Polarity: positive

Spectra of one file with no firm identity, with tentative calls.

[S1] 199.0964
# +++ (> 50 %)
69.0702 [C5H9+ (C5H6O4 lost)]; 81.0700 [C6H9+ (C4H6O4 lost)]; 155.0704 [C8H11O3+ (C2H4O lost)]; 195.1748
# ++ (10–50 %)
55.0548 [C4H7+ (C6H8O4 lost)]; 67.0546 [C5H7+ (C5H8O4 lost)]; 69.9486; 71.0492 [C4H7O+ (C6H8O3 lost)]; 74.0966; 83.0858 [C6H11+ (C4H4O4 lost)]; 93.0702 [C7H9+ (C3H6O4 lost)]; 97.0653 [C6H9O+ (C4H6O3 lost)]; 107.0859 [C8H11+ (C2H4O4 lost)]; 195.1382
Which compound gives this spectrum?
C10H15O4+; most likely C10H14O4 as [M+H]+. No structure assigned. (p = 0.96)

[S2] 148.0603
# +++ (> 50 %)
84.0443 [C4H6NO+ (CH2O2 + H2O lost)]
# ++ (10–50 %)
102.0545 [C4H8NO2+ (CH2O2 lost)]; 121.0284
# + (≤ 10 %)
53.0519; 57.9675; 63.0449; 65.0387; 69.9397; 85.0646; 121.0393; 130.0287; 130.0496 [C5H8NO3+ (H2O lost)]
Annotation?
[M+H]+ of C5H9NO4, probably glutamic acid, NC(CCC(=O)O)C(=O)O. Class: Carboxylic acids and derivatives. (p = 0.86).
Candidates for C5H9NO4 [M+H]+, with the chance of each: glutamic acid, NC(CCC(=O)O)C(=O)O: 86%; none of these: 14%

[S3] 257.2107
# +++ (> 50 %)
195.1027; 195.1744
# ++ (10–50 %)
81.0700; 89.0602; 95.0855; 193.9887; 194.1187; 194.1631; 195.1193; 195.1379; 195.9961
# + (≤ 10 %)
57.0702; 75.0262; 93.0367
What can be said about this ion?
Best ion formula, uncertain: C15H29O3+.

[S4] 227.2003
# +++ (> 50 %)
55.0547 [C4H7+ (C10H20O2 lost)]; 67.0544 [C5H7+ (C9H20O2 lost)]; 69.0702 [C5H9+ (C9H18O2 lost)]; 81.0700 [C6H9+ (C8H18O2 lost)]; 83.0857 [C6H11+ (C8H16O2 lost)]; 95.0858 [C7H11+ (C7H16O2 lost)]; 109.1013 [C8H13+ (C6H14O2 lost)]
# ++ (10–50 %)
85.1011 [C6H13+ (C8H14O2 lost)]; 101.0599 [C5H9O2+ (C9H18 lost)]; 111.0442; 113.0962 [C7H13O+ (C7H14O lost)]; 195.1024; 195.1379; 195.1749 [C13H23O+ (CH4O lost)]
What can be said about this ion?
C14H27O2+; most likely C14H26O2 as [M+H]+. No structure assigned. (p = 0.86)

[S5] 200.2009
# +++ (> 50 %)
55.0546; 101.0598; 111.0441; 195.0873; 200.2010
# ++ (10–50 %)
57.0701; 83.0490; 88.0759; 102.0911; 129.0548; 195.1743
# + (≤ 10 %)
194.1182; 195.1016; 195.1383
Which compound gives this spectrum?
C12H26NO+; most likely C12H25NO as [M+H]+. No structure assigned. Some main peaks are unassigned, so the spectrum may be mixed.

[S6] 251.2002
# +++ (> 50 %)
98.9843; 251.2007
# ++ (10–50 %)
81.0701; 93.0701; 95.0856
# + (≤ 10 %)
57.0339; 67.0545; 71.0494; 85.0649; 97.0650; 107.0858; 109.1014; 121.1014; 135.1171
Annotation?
Ion formula C16H27O2+; adduct and structure open.

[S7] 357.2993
# +++ (> 50 %)
69.0700 [C5H9+]; 81.0699 [C6H9+]; 83.0857 [C6H11+]; 95.0858 [C7H11+]; 195.1025; 195.1745 [C13H23O+ (C8H18O3 lost)]
# ++ (10–50 %)
67.0543 [C5H7+]; 69.9530; 93.0701 [C7H9+]; 109.1013 [C8H13+]; 194.1177; 195.1387 [C12H19O2+ (C9H22O2 lost)]; 247.2412 [C18H31+ (C3H10O4 lost)]; 265.2521 [C18H33O+ (C3H8O3 lost)]
Which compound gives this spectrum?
C21H41O4+; most likely C21H40O4 as [M+H]+. No structure assigned. Class: Glycerolipids. (p = 0.92)

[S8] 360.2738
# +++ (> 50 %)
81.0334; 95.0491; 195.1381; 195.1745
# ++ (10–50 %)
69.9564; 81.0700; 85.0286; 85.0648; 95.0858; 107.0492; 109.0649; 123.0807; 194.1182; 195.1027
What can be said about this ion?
Ranked ion formulas (unconfirmed): C19H38NO5+ (score 0.74, explains 88%). Assuming C19H38NO5+: fragments: 195.1745 C13H23O+, 195.1381 C12H19O2+, 194.1182 C11H16NO2+, 123.0807 C8H11O+, 109.0649 C7H9O+, 107.0492 C7H7O+, 95.0858 C7H11+, 95.0491 C6H7O+, 85.0648 C5H9O+, 85.0286 C4H5O2+, 81.0700 C6H9+, 81.0334 C5H5O+.

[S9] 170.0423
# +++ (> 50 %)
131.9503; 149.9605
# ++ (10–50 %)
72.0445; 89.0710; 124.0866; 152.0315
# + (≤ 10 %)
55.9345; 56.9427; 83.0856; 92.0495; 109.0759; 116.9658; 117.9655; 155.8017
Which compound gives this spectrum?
Best ion formula, uncertain: C5H9NNaO4+. The call may need more than this one scan. Some main peaks are unassigned, so the spectrum may be mixed.

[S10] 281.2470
# +++ (> 50 %)
95.0856 [C7H11+ (C11H22O2 lost)]; 203.0705
# ++ (10–50 %)
57.0702 [C4H9+]; 67.0544 [C5H7+]; 69.0701 [C5H9+]; 71.0493 [C4H7O+]; 81.0700 [C6H9+]; 83.0857 [C6H11+ (C12H22O2 lost)]; 85.0650 [C5H9O+ (C13H24O lost)]; 99.0441 [C5H7O2+ (C13H26 lost)]; 109.1014 [C8H13+ (C10H20O2 lost)]; 175.0391; 195.1746 [C13H23O+ (C5H10O lost)]; 281.2471 [precursor]
What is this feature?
Ion formula C18H33O2+; adduct and structure open. (p = 0.99).
Candidates for C18H32O2 [M+H]+, with the chance of each: 8-(3-octyloxiran-2-yl)octa-1,6-dien-1-ol, CCCCCCCCC1OC1CC=CCCCC=CO: 6%; 9-hydroxyoctadeca-10,12-dienal, CCCCCC=CC=CC(O)CCCCCCCC=O: 5%; octadec-9-ene-8,11-dione, CCCCCCCC(=O)C=CC(=O)CCCCCCC: 5%; none of these: 84%

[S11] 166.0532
# +++ (> 50 %)
74.0236 [C2H4NO2+ (C3H8OS lost)]
# ++ (10–50 %)
56.0497 [C3H6N+ (C2H6O3S lost)]; 102.0547 [C4H8NO2+ (piece *CCC(N)C(=O)O)]; 149.0264 [C5H9O3S+ (NH3 lost)]; 166.0528 [precursor]
Which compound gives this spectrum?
[M+H]+ of C5H11NO3S, probably Methionine sulfoxide, C[S+]([O-])CCC(N)C(=O)O. Class: Carboxylic acids and derivatives. (p = 0.85).
Candidates for C5H11NO3S [M+H]+, with the chance of each: Methionine sulfoxide, C[S+]([O-])CCC(N)C(=O)O: 85%; none of these: 15%

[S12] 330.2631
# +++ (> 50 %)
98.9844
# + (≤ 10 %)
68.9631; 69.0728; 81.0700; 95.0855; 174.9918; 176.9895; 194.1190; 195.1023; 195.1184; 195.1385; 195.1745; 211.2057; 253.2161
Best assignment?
Best ion formula, uncertain: C18H36NO4+. The call may need more than this one scan. Some main peaks are unassigned, so the spectrum may be mixed.

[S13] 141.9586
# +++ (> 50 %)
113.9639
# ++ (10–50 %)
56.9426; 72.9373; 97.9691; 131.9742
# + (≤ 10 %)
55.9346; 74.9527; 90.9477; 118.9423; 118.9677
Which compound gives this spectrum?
Likely inorganic or metal-containing ion. (p = 0.80)

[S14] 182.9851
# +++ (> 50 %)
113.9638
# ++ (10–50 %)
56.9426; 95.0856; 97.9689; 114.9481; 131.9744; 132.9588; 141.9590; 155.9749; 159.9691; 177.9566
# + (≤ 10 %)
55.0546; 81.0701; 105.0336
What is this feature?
Likely inorganic or metal-containing ion. (p = 0.80)

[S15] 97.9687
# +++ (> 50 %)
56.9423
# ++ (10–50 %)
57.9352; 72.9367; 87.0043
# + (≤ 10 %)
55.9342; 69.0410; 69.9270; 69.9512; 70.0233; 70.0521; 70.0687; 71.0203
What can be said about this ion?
Likely inorganic or metal-containing ion. (p = 0.80)

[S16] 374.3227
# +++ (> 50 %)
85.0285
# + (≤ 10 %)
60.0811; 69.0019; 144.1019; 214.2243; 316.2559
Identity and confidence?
Small ions: 85.0285 C4H5O2+, 60.0811 C3H10N+.

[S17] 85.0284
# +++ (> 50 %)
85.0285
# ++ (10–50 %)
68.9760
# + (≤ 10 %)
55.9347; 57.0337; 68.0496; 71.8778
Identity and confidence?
Best ion formula, uncertain: C4H5O2+.

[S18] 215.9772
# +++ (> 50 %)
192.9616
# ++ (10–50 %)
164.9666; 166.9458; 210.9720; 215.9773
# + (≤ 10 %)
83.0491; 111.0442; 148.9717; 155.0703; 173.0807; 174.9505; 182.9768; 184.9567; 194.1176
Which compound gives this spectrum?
Likely inorganic or metal-containing ion. (p = 0.80)

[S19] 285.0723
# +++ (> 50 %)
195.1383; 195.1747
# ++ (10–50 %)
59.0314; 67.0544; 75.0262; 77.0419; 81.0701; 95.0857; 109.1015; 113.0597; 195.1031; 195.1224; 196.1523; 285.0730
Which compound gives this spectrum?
Small ions: 113.0597 C6H9O2+, 95.0857 C7H11+, 81.0701 C6H9+, 67.0544 C5H7+.

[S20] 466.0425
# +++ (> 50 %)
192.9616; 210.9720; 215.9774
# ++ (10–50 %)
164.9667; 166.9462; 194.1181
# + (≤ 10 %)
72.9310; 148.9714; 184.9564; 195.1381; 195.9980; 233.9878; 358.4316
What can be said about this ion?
Likely inorganic or metal-containing ion. (p = 0.80)

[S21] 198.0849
# +++ (> 50 %)
198.0851 [precursor]
# ++ (10–50 %)
70.0028; 138.0525 [C5H9NNaO2+ (CH4N2O lost)]; 153.0633 [C5H10N2NaO2+ (CH3NO lost)]; 155.0791 [C5H12N2NaO2+ (HNCO lost)]; 181.0584 [C6H10N2NaO3+ (NH3 lost)]
# + (≤ 10 %)
55.9348; 73.9995; 74.0962; 95.1151; 100.8766; 171.9221; 194.1584; 195.0879
Best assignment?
[M+Na]+ of C6H13N3O3, probably Citrulline, NC(=O)NCCCC(N)C(=O)O. Class: Carboxylic acids and derivatives. (p = 0.84).
Candidates for C6H13N3O3 [M+Na]+, with the chance of each: Citrulline, NC(=O)NCCCC(N)C(=O)O: 84%; none of these: 16%

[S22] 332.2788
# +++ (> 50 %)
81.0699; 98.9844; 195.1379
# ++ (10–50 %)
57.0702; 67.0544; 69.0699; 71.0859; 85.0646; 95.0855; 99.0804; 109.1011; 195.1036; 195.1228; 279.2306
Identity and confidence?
Small ions: 109.1011 C8H13+, 99.0804 C6H11O+, 95.0855 C7H11+, 85.0646 C5H9O+, 81.0699 C6H9+, 71.0859 C5H11+, 69.0699 C5H9+, 67.0544 C5H7+, 57.0702 C4H9+.

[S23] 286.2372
# +++ (> 50 %)
251.1994; 269.2102 [C16H29O3+ (NH3 lost)]
# ++ (10–50 %)
57.0702 [C4H9+]; 71.0856 [C5H11+]; 81.0697 [C6H9+]; 93.0697 [C7H9+ (C9H23NO3 lost)]; 141.1271 [C9H17O+ (C7H15NO2 lost)]; 194.1171; 233.1895 [C16H25O+ (2 H2O + NH3 lost)]
# + (≤ 10 %)
67.0543 [C5H7+]; 135.0807 [C9H11O+ (C7H21NO2 lost)]; 195.1379; 195.1736 [C13H23O+ (C3H9NO2 lost)]; 207.8628
Annotation?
C16H32NO3+; most likely C16H28O3 as [M+NH4]+. No structure assigned. (p = 0.91)

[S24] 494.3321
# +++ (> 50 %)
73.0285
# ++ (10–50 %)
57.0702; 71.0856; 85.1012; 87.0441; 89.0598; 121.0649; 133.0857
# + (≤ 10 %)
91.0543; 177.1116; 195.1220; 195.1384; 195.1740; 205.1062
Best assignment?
Ranked ion formulas (unconfirmed): C24H48NO9+ (score 0.76, explains 97%). The first would be C24H44O9 as [M+NH4]+. Assuming C24H48NO9+: fragments: 205.1062 C9H17O5+, 195.1740 C13H23O+, 195.1384 C12H19O2+, 195.1220 C8H19O5+, 177.1116 C8H17O4+, 133.0857 C6H13O3+, 121.0649 C8H9O+, 91.0543 C7H7+, 89.0598 C4H9O2+, 87.0441 C4H7O2+, 85.1012 C6H13+, 73.0285 C3H5O2+, 71.0856 C5H11+, 57.0702 C4H9+.

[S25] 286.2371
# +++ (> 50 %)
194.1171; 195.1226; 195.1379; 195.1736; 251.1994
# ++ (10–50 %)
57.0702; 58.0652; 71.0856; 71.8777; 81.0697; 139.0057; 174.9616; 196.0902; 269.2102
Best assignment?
Best ion formula, uncertain: C16H32NO3+. Some main peaks are unassigned, so the spectrum may be mixed.

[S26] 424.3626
# +++ (> 50 %)
89.0596; 133.0858; 239.1484 [C10H23O6+ (C12H27N lost)]
# ++ (10–50 %)
195.1223 [C8H19O5+]; 195.1745 [C13H23O+]
# + (≤ 10 %)
57.0701; 71.0855; 151.0961; 177.1116; 192.9609; 194.1177; 195.1382 [C12H19O2+]
Identity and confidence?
Likely Laureth-5, CCCCCCCCCCCCOCCOCCOCCOCCOCCO or a close isomer (C22H46O6, [M+NH4]+). Class: Organooxygen compounds. (p = 0.76).
Candidates for C22H46O6 [M+NH4]+, with the chance of each: Laureth-5, CCCCCCCCCCCCOCCOCCOCCOCCOCCO: 48%; CCCCCCCCCCC(C)OCCOCCOCCOCCOCCO: 17%; CCCCCCCCCC(CC)OCCOCCOCCOCCOCCO: 9%; CCCCCCCC(CCCC)OCCOCCOCCOCCOCCO: 4%; none of these: 22%

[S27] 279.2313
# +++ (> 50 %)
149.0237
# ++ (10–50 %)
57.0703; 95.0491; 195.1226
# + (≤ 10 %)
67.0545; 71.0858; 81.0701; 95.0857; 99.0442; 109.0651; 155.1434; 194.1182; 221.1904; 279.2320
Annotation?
Ion formula C18H31O2+; adduct and structure open. Some main peaks are unassigned, so the spectrum may be mixed.

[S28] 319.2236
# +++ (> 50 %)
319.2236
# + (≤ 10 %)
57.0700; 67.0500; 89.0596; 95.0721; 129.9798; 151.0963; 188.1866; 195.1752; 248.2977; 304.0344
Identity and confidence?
Ranked ion formulas (unconfirmed): C15H31N2O5+ (score 0.09, explains 52%). Small ions: 89.0596 C4H9O2+, 57.0700 C4H9+.

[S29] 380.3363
# +++ (> 50 %)
89.0597
# ++ (10–50 %)
57.0702 [C4H9+]; 71.0856 [C5H11+]; 85.1013 [C6H13+]; 133.0860; 195.1227 [C8H19O5+ (C12H27N lost)]; 363.3100 [C20H43O5+ (NH3 lost)]
# + (≤ 10 %)
87.0190; 107.0707; 109.9225; 177.1120; 194.1177; 195.1044; 195.1385 [C12H19O2+ (C8H27NO3 lost)]
What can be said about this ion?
Likely 3,6,9,12-Tetraoxatetracosan-1-ol, CCCCCCCCCCCCOCCOCCOCCOCCO or a close isomer (C20H42O5, [M+NH4]+). Class: Organooxygen compounds. (p = 0.79).
Candidates for C20H42O5 [M+NH4]+, with the chance of each: 3,6,9,12-Tetraoxatetracosan-1-ol, CCCCCCCCCCCCOCCOCCOCCOCCO: 79%; 2-[2-[2-[2-(5-methylundecoxy)ethoxy]ethoxy]ethoxy]ethanol, CCCCCCC(C)CCCCOCCOCCOCCOCCO: 5%; none of these: 16%
